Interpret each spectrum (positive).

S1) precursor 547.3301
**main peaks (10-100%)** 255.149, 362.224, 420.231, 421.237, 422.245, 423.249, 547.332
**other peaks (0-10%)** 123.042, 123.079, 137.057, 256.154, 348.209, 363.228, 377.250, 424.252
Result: Fragment formulas: 420.231 C30H30NO+, 377.250 C20H33N4O3+, 362.224 C23H28N3O+, 255.149 C16H19N2O+. Tentative composition C32H43N4O4+. RT = 5.7 min

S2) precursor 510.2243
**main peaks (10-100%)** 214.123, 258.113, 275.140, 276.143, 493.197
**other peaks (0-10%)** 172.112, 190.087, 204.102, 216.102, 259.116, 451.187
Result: [M+H]+ of C25H30F3N3O5; best candidate, uncertain: CC(Cc1cc2c(c(C(N)=O)c1)N(CCC(=O)O)CC2)NCCOc1ccccc1OCC(F)(F)F. RT = 4.4 min.
Ranked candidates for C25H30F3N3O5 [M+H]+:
CC(Cc1cc2c(c(C(N)=O)c1)N(CCC(=O)O)CC2)NCCOc1ccccc1OCC(F)(F)F (0.62)
none of these (0.38)

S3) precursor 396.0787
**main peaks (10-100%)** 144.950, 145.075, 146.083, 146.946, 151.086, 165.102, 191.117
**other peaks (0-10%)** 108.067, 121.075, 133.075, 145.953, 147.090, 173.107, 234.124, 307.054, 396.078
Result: Fragment formulas: 307.054 C16H16ClO2S+, 191.117 C11H15N2O+, 146.946 C4ClO4+, 144.950 C5H2ClOS+. [M+H]+ of C17H18ClN3O4S; best candidate, uncertain: O=C(NCC1CN(c2ccc(NCCO)cc2)C(=O)O1)c1ccc(Cl)s1. RT = 4.2 min.
Ranked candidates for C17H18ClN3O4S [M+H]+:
O=C(NCC1CN(c2ccc(NCCO)cc2)C(=O)O1)c1ccc(Cl)s1 (0.65)
none of these (0.35)

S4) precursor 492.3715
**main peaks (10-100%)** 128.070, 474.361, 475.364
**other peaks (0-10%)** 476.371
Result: C29H50NO5+; most likely C29H49NO5 as [M+H]+. No structure assigned. RT = 4.5 min

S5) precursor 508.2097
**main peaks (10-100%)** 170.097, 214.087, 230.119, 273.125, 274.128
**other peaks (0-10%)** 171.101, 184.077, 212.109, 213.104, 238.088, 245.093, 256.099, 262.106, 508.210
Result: [M+H]+ of C25H28F3N3O5; best candidate, uncertain: CC(Cc1cc(C(N)=O)c2c(ccn2CCC(=O)O)c1)NCCOc1ccccc1OCC(F)(F)F. RT = 4.6 min.
Ranked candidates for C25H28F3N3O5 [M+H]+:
CC(Cc1cc(C(N)=O)c2c(ccn2CCC(=O)O)c1)NCCOc1ccccc1OCC(F)(F)F (0.54)
none of these (0.46)

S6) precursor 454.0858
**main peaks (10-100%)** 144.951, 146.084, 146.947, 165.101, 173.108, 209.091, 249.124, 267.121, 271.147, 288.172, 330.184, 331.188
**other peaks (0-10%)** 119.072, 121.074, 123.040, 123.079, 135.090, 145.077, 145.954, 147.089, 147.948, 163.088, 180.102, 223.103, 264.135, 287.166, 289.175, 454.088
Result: Tentatively O=C(O)COCCNc1ccc(N2CC(CNC(=O)c3ccc(Cl)s3)OC2=O)cc1 or a related isomer (C19H20ClN3O6S, [M+H]+). RT = 4.4 min.
Ranked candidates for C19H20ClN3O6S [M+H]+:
O=C(O)COCCNc1ccc(N2CC(CNC(=O)c3ccc(Cl)s3)OC2=O)cc1 (0.38)
O=C(NCC1CN(c2ccc(N(CCO)C(=O)CO)cc2)C(=O)O1)c1ccc(Cl)s1 (0.18)
none of these (0.44)

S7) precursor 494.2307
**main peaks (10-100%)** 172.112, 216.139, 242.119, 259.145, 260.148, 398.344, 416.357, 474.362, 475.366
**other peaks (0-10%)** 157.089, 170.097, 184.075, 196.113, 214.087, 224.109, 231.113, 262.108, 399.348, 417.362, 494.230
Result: Likely CC(Cc1cc(C(N)=O)c2c(ccn2CCCO)c1)NCCOc1ccccc1OCC(F)(F)F (C25H30F3N3O4, [M+H]+). RT = 4.6 min.
Ranked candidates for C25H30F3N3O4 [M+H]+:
CC(Cc1cc(C(N)=O)c2c(ccn2CCCO)c1)NCCOc1ccccc1OCC(F)(F)F (0.75)
none of these (0.25)

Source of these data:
Source given for the study: Homo sapiens
Acquired on: maXis
Study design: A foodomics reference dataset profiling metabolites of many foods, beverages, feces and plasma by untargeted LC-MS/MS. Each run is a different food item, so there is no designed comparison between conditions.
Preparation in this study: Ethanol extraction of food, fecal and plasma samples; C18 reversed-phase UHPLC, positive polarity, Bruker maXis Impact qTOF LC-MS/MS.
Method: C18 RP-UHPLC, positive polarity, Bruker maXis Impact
Extract: ethanol
Data set: CIAO C18-LC-MS/MS Positive Polarity
